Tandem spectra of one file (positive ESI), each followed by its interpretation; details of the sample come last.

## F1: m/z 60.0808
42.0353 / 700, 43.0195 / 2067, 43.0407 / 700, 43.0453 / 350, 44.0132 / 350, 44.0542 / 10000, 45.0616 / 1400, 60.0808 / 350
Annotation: Ion formula C3H10N+; adduct and structure open. May be an in-source fragment. Much of the strong signal is not assigned to this ion. Elutes at 210 s.

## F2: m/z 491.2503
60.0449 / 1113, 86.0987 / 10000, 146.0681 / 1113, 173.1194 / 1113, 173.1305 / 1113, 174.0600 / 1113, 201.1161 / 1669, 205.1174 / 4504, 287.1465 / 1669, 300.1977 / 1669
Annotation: Ion C21H39N4O7S+, likely [M+H]+ of C21H38N4O7S; structure open. Confidence 0.92. Elutes at 210 s.
Candidates for C21H38N4O7S [M+H]+, with the chance of each: CSCCC(NC(C)=O)C(=O)NC(CC(C)C)C(=O)NC(CO)C(=O)NC(C(=O)O)C(C)C (in silico), p=17% | none of these, p=83%

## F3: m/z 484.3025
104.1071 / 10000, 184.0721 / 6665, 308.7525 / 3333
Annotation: Best ion formula, uncertain: C22H47NO8P+. Confidence 0.50. The spectrum may be mixed. Elutes at 209 s.
Candidates, with the chance of each: CC(C)CCCCCCCCCCC(=O)OCC(COP(=O)([O-])OCC[N+](C)(C)C)OO as [M+H]+, p=12% | CCCCCCC(=O)OCC(COP(=O)(O)OCC[N+](C)(C)C)OC(O)CCCCCC as [M]+, p=4% | CCCCCCCCCCCCCC(=O)OCC(COP(=O)(O)OCC[N+](C)(C)C)OO as [M]+, p=3% | none of these, p=81%

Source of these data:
Organism or sample type: Homo sapiens
MS platform: ABI Sciex 6600 TripleTOF
Run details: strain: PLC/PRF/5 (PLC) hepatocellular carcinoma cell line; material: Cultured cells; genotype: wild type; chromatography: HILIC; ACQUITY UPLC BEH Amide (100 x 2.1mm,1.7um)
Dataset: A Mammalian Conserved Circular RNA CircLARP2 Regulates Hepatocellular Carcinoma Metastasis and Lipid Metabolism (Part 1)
